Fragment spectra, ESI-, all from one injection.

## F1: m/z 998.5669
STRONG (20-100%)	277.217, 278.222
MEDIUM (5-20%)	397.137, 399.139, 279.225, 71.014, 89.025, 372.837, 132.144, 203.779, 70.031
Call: Low-mass fragments fit 89.025 C3H5O3-, 71.014 C3H3O2-. No formula scored well. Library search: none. Energy setting: 27.5.

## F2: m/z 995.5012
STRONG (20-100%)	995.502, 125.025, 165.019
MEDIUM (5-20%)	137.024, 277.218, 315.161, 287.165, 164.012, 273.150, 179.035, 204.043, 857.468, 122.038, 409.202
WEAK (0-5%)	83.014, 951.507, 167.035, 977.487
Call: Low-mass fragments fit 125.025 C6H5O3-, 83.014 C4H3O2-. No formula scored well. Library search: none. Energy setting: 27.5.

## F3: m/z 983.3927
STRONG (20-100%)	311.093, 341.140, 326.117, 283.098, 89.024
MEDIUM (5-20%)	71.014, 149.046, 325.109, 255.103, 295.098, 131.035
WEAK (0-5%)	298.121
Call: Low-mass fragments fit 149.046 C5H9O5-, 131.035 C5H7O4-, 89.024 C3H5O3-, 71.014 C3H3O2-. No formula scored well. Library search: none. Energy setting: 27.5.

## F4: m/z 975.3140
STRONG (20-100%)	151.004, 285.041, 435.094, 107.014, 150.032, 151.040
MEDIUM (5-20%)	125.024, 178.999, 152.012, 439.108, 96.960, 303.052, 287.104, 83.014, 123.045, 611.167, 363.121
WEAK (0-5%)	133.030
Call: Tentative composition C46H55O23-. (p = 0.80). Energy setting: 27.5.
Peaks:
- 611.167 = C20H35O21-
- 435.094 = C20H19O11-
- 303.052 = C15H11O7-
- 285.041 = C15H9O6-
- 152.012 = C7H4O4-•
- 151.040 = C8H7O3-
- 150.032 = C8H6O3-•
- 133.030 = C8H5O2-
- 125.024 = C6H5O3-
- 123.045 = C7H7O2-
- 83.014 = C4H3O2-

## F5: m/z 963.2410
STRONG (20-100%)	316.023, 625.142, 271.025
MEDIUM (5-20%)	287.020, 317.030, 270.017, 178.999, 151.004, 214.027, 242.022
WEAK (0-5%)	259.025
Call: Likely formula C43H48O25 ([M-H]-, ion C43H47O25-). Class: Flavonoids. (p = 0.89). Energy setting: 27.5.
Peaks:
- 625.142 = C27H29O17-
- 317.030 = C15H9O8-
- 316.023 = C15H8O8-•
- 259.025 = C13H7O6-

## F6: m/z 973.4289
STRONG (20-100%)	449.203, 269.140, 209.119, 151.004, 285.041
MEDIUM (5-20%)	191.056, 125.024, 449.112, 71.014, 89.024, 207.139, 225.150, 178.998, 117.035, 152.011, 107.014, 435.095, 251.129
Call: Low-mass fragments fit 125.024 C6H5O3-, 89.024 C3H5O3-, 71.014 C3H3O2-. No formula scored well. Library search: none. Energy setting: 27.5.

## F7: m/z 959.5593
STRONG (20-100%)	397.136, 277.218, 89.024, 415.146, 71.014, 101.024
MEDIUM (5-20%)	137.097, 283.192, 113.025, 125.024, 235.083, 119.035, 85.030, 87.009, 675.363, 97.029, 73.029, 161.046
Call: Tentative composition C49H83O18-. (p = 0.64). Energy setting: 27.5.
Peaks:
- 675.363 = C33H55O14-
- 415.146 = C15H27O13-
- 397.136 = C15H25O12-
- 283.192 = C16H27O4-
- 277.218 = C18H29O2-
- 235.083 = C9H15O7-
- 161.046 = C6H9O5-
- 137.097 = C9H13O-
- 125.024 = C6H5O3-
- 119.035 = C4H7O4-
- 113.025 = C5H5O3-
- 101.024 = C4H5O3-
- 97.029 = C5H5O2-
- 89.024 = C3H5O3-
- 87.009 = C3H3O3-
- 85.030 = C4H5O2-
- 73.029 = C3H5O2-
- 71.014 = C3H3O2-

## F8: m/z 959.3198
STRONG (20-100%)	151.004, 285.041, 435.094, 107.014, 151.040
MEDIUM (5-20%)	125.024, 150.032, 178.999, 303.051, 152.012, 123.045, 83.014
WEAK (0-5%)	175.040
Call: Tentative composition C46H55O22-. (p = 0.57). Energy setting: 27.5.
Peaks:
- 435.094 = C20H19O11-
- 303.051 = C15H11O7-
- 285.041 = C15H9O6-
- 175.040 = C10H7O3-
- 152.012 = C7H4O4-•
- 151.040 = C8H7O3-
- 150.032 = C8H6O3-•
- 125.024 = C6H5O3-
- 123.045 = C7H7O2-
- 83.014 = C4H3O2-

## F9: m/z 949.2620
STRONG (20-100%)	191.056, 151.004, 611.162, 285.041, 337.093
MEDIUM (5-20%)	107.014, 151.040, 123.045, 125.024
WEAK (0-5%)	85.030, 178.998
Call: Tentative composition C43H49O24-. Class: Flavonoids. (p = 0.87). Energy setting: 27.5.
Peaks:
- 611.162 = C27H31O16-
- 337.093 = C16H17O8-
- 285.041 = C15H9O6-
- 191.056 = C7H11O6-
- 151.040 = C8H7O3-
- 125.024 = C6H5O3-
- 123.045 = C7H7O2-
- 85.030 = C4H5O2-

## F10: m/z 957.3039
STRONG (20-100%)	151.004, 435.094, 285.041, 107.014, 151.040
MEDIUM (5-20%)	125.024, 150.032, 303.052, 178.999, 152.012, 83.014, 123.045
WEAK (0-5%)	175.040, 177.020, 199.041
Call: Low-mass fragments fit 125.024 C6H5O3-, 123.045 C7H7O2-, 83.014 C4H3O2-. No formula scored well. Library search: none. Energy setting: 27.5.

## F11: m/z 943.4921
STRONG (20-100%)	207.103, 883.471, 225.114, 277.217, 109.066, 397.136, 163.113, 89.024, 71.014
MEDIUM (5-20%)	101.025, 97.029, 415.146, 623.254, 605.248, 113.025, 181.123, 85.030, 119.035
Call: Tentative composition C47H75O19-. (p = 0.81). Energy setting: 27.5.
Peaks:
- 883.471 = C45H71O17- (loss of C2H4O2)
- 605.248 = C27H41O15-
- 415.146 = C15H27O13-
- 397.136 = C15H25O12-
- 277.217 = C18H29O2-
- 225.114 = C12H17O4-
- 207.103 = C12H15O3-
- 181.123 = C11H17O2-
- 163.113 = C11H15O-
- 119.035 = C4H7O4-
- 113.025 = C5H5O3-
- 109.066 = C7H9O-
- 101.025 = C4H5O3-
- 97.029 = C5H5O2-
- 89.024 = C3H5O3-
- 85.030 = C4H5O2-
- 71.014 = C3H3O2-

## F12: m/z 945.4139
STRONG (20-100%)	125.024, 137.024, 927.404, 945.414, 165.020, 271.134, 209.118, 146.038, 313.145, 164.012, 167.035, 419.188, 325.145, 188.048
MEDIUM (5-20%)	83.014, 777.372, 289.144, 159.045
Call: Neutral losses: H2O to 927.404. Low-mass fragments fit 125.024 C6H5O3-, 83.014 C4H3O2-. No formula scored well. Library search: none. Energy setting: 27.5.

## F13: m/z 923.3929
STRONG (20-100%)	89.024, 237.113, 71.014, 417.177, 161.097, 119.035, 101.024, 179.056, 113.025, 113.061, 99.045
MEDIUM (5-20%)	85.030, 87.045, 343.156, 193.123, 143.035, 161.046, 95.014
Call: Low-mass fragments fit 161.046 C6H9O5-, 119.035 C4H7O4-, 113.061 C6H9O2-, 113.025 C5H5O3-, 101.024 C4H5O3-, 99.045 C5H7O2-, 95.014 C5H3O2-, 89.024 C3H5O3-, 87.045 C4H7O2-, 85.030 C4H5O2-, 71.014 C3H3O2-. No formula scored well. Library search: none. Energy setting: 27.5.

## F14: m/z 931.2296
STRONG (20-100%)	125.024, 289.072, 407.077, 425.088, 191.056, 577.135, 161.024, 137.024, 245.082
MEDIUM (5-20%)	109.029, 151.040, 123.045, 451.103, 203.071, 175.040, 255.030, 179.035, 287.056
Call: Likely formula C45H42O19 ([M+HCOO]-, ion C46H43O21-). (p = 0.73). Energy setting: 27.5.
Peaks:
- 577.135 = C30H25O12-
- 451.103 = C24H19O9-
- 425.088 = C22H17O9-
- 407.077 = C22H15O8-
- 289.072 = C15H13O6-
- 287.056 = C15H11O6-
- 245.082 = C14H13O4-
- 203.071 = C12H11O3-
- 191.056 = C7H11O6-
- 179.035 = C9H7O4-
- 175.040 = C10H7O3-
- 161.024 = C9H5O3-
- 151.040 = C8H7O3-
- 137.024 = C7H5O3-
- 125.024 = C6H5O3-
- 123.045 = C7H7O2-
- 109.029 = C6H5O2-

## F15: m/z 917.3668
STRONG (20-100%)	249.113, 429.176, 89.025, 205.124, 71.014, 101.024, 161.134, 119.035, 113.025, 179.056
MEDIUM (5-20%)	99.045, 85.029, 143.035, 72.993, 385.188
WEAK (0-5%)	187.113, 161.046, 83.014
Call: Low-mass fragments fit 161.134 C12H17-, 143.035 C6H7O4-, 119.035 C4H7O4-, 113.025 C5H5O3-, 101.024 C4H5O3-, 99.045 C5H7O2-, 89.025 C3H5O3-, 85.029 C4H5O2-, 72.993 C2HO3-, 71.014 C3H3O2-. No formula scored well. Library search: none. Energy setting: 27.5.

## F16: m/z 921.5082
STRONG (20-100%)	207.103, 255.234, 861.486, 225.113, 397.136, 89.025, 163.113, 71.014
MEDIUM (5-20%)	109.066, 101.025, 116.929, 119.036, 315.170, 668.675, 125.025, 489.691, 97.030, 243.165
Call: Tentative composition C45H77O19-. (p = 0.59). Energy setting: 27.5.
Peaks:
- 861.486 = C43H73O17- (loss of C2H4O2)
- 397.136 = C15H25O12-
- 255.234 = C16H31O2-
- 225.113 = C12H17O4-
- 207.103 = C12H15O3-
- 163.113 = C11H15O-
- 125.025 = C6H5O3-
- 119.036 = C4H7O4-
- 109.066 = C7H9O-
- 101.025 = C4H5O3-
- 97.030 = C5H5O2-
- 89.025 = C3H5O3-
- 71.014 = C3H3O2-

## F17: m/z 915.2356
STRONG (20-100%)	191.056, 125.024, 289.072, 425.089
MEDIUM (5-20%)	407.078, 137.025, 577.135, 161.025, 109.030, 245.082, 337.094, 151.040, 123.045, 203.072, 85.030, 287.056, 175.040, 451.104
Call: Likely formula C46H44O20 ([M-H]-, ion C46H43O20-). (p = 0.74). Energy setting: 27.5.
Peaks:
- 577.135 = C30H25O12-
- 451.104 = C24H19O9-
- 425.089 = C22H17O9-
- 407.078 = C22H15O8-
- 337.094 = C16H17O8-
- 289.072 = C15H13O6-
- 287.056 = C15H11O6-
- 245.082 = C14H13O4-
- 203.072 = C12H11O3-
- 191.056 = C7H11O6-
- 175.040 = C10H7O3-
- 161.025 = C9H5O3-
- 151.040 = C8H7O3-
- 137.025 = C7H5O3-
- 125.024 = C6H5O3-
- 123.045 = C7H7O2-
- 109.030 = C6H5O2-
- 85.030 = C4H5O2-

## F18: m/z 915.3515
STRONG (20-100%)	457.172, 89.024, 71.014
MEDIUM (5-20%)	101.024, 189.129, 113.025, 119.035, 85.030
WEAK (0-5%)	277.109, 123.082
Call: The ion at 457.172 would be the monomer if this is a proton-bound dimer. Low-mass fragments fit 119.035 C4H7O4-, 113.025 C5H5O3-, 101.024 C4H5O3-, 89.024 C3H5O3-, 85.030 C4H5O2-, 71.014 C3H3O2-. No formula scored well. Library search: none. Energy setting: 27.5.

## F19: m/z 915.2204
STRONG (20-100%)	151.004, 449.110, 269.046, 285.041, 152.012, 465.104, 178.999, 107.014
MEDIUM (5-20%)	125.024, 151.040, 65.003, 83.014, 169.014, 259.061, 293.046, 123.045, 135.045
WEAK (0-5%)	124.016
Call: Tentative composition C42H43O23-. (p = 0.74). Energy setting: 27.5.
Peaks:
- 465.104 = C21H21O12-
- 449.110 = C21H21O11-
- 293.046 = C17H9O5-
- 285.041 = C15H9O6-
- 269.046 = C15H9O5-
- 259.061 = C14H11O5-
- 169.014 = C7H5O5-
- 152.012 = C7H4O4-•
- 151.040 = C8H7O3-
- 135.045 = C8H7O2-
- 125.024 = C6H5O3-
- 123.045 = C7H7O2-
- 83.014 = C4H3O2-
- 65.003 = C4HO-

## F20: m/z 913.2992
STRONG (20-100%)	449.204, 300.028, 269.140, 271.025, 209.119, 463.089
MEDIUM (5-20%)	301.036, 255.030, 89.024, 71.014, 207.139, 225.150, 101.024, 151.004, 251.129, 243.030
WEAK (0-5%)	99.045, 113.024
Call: Low-mass fragments fit 101.024 C4H5O3-, 89.024 C3H5O3-, 71.014 C3H3O2-. No formula scored well. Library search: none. Energy setting: 27.5.

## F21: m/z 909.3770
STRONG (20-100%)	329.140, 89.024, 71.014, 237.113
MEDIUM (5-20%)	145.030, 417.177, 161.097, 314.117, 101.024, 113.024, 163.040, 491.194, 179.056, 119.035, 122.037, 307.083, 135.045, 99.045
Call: Low-mass fragments fit 119.035 C4H7O4-, 113.024 C5H5O3-, 101.024 C4H5O3-, 99.045 C5H7O2-, 89.024 C3H5O3-, 71.014 C3H3O2-. No formula scored well. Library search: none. Energy setting: 27.5.

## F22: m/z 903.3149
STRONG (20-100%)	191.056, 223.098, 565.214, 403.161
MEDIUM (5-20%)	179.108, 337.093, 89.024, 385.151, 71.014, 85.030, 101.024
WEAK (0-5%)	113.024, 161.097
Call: Low-mass fragments fit 101.024 C4H5O3-, 89.024 C3H5O3-, 85.030 C4H5O2-, 71.014 C3H3O2-. No formula scored well. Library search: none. Energy setting: 27.5.

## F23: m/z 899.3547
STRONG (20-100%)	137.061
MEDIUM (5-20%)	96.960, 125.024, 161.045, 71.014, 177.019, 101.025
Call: Low-mass fragments fit 125.024 C6H5O3-, 101.025 C4H5O3-, 71.014 C3H3O2-. No formula scored well. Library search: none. Energy setting: 27.5.

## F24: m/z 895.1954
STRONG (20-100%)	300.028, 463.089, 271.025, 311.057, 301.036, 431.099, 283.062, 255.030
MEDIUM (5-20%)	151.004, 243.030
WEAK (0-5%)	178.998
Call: Tentative composition C42H39O22-. Class: Flavonoids. (p = 0.78). Energy setting: 27.5.
Peaks:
- 463.089 = C21H19O12-
- 431.099 = C21H19O10-
- 311.057 = C17H11O6-
- 301.036 = C15H9O7-
- 300.028 = C15H8O7-•
- 283.062 = C16H11O5-
- 243.030 = C13H7O5-

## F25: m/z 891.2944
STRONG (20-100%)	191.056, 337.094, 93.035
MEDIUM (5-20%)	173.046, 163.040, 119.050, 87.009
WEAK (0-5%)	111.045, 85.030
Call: Low-mass fragments fit 93.035 C6H5O-, 87.009 C3H3O3-. No formula scored well. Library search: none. Energy setting: 27.5.

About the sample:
Study organism: Illicium henryi
Instrument: Q Exactive
Title: Reference metabolome of Illicium henryi, several tissues, redundant spectra removed
